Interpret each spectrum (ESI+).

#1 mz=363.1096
346.0827: 1.00 = C19H12N3O4+ loss of NH3
199.0506: 0.10 = C11H7N2O2+
363.1091: 0.06 = precursor
318.0875: 0.05 = C18H12N3O3+ loss of CH3NO
188.0343: 0.03
159.0555: 0.02
148.0392: 0.02
-> Ion C19H15N4O4+, likely [M+H]+ of C19H14N4O4; structure open. Confidence 0.87. tR 511 s.

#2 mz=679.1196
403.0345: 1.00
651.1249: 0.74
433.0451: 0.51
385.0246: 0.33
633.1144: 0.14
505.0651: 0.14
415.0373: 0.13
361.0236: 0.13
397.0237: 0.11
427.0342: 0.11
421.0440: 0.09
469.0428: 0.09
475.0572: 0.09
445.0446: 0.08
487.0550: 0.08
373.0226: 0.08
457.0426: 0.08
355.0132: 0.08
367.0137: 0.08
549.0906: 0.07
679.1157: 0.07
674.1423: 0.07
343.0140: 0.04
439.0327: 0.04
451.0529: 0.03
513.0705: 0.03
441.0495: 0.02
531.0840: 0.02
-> Precursor loses CO to 651.1249, CH2O2 to 633.1144. Formula: undetermined. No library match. tR 522 s.

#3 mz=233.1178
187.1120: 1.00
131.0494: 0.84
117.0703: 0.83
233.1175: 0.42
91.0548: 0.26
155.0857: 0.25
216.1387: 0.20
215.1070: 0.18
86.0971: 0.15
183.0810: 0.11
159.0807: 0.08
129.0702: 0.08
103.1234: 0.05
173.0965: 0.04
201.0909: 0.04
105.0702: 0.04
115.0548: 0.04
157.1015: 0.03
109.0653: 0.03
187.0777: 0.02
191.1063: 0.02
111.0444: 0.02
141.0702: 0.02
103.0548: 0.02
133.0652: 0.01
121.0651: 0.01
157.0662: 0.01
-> Precursor loses H2O to 215.1070, CH2O2 to 187.1120. Small ions: 155.0857 C12H11+, 129.0702 C10H9+, 117.0703 C9H9+, 91.0548 C7H7+. Formula: undetermined. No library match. tR 533 s.

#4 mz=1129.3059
565.1561: 1.00
547.1459: 0.38
379.0820: 0.28 = C21H15O7+
427.1032: 0.23 = C22H19O9+
409.0923: 0.21 = C22H17O8+
511.1244: 0.20 = C26H23O11+
529.1354: 0.20
397.0926: 0.16 = C21H17O8+
481.1136: 0.14 = C25H21O10+
499.1246: 0.14 = C25H23O11+
325.0712: 0.14 = C18H13O6+
391.0817: 0.13 = C22H15O7+
469.1142: 0.12 = C24H21O10+
451.1033: 0.10 = C24H19O9+
493.1132: 0.10 = C26H21O10+
349.0711: 0.09 = C20H13O6+
457.1126: 0.09 = C23H21O10+
445.1125: 0.09 = C22H21O10+
433.0925: 0.08 = C24H17O8+
337.0709: 0.08 = C19H13O6+
307.0602: 0.06 = C18H11O5+
475.1036: 0.05 = C26H19O9+
403.0810: 0.05 = C23H15O7+
415.1046: 0.05
295.0596: 0.05
421.0918: 0.05 = C23H17O8+
439.1042: 0.04 = C23H19O9+
361.0724: 0.03
-> Ion formula C52H57O28+; adduct and structure open. Confidence 1.00. tR 544 s.

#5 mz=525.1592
331.1004: 1.00 = C12H20NaO9+
525.1589: 0.70 = precursor
217.0475: 0.68 = C10H10NaO4+
185.0424: 0.04
171.0055: 0.03
85.0291: 0.01
-> Ion C22H30NaO13+, likely [M+Na]+ of C22H30O13; structure open. Confidence 0.88. tR 577 s.
Chance of each structure for C22H30O13 [M+Na]+: Clemomandshuricoside B, COc1cc(C=CC(=O)OC2OC(COC3OC(C)C(O)C(O)C3O)C(O)C(O)C2O)ccc1O, p=0.25; COc1cc(C=CC(=O)O)ccc1OC1OC(CO)C(O)C(OC2OC(C)C(O)C(O)C2O)C1O, p=0.05; something else, p=0.70

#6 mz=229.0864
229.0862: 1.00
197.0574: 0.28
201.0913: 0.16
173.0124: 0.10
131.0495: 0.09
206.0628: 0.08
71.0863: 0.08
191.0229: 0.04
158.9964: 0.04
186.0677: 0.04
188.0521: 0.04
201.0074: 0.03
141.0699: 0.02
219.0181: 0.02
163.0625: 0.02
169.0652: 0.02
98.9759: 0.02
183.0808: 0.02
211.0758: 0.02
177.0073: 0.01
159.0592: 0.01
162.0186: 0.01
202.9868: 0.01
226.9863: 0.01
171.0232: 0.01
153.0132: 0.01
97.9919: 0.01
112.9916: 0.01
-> Ion C14H13O3+, likely [M+H]+ of C14H12O3; structure open. tR 594 s.

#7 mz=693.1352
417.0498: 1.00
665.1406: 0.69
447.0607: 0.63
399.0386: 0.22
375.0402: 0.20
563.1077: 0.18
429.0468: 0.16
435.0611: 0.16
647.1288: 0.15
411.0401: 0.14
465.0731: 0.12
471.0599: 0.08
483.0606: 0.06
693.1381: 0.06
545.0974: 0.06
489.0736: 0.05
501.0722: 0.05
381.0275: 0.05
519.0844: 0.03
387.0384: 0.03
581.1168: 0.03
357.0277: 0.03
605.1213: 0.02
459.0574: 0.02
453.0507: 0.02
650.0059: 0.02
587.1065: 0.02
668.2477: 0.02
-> Precursor loses CO to 665.1406, CH2O2 to 647.1288. Formula: undetermined. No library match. tR 623 s.

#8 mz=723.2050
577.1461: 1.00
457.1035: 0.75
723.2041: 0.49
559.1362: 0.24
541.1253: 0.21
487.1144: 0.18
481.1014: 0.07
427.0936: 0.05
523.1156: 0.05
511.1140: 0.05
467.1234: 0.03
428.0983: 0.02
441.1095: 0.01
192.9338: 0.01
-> Precursor loses C6H10O4 to 577.1461. Tentative formulas, best first: C35H35N2O15+, score 0.50. Assuming C35H35N2O15+: fragments: 577.1461 C29H25N2O11+, 559.1362 C29H23N2O10+, 541.1253 C29H21N2O9+, 511.1140 C28H19N2O8+, 487.1144 C26H19N2O8+, 457.1035 C25H17N2O7+, 427.0936 C24H15N2O6+. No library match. tR 635 s.

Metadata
Organism or sample type: Piper methysticum
MS platform: Q Exactive
Study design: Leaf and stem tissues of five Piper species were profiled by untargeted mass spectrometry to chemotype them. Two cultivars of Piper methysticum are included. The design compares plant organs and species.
Strain: Honokane
Material: leaf
Project: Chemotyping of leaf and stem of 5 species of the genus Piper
Keywords: piper
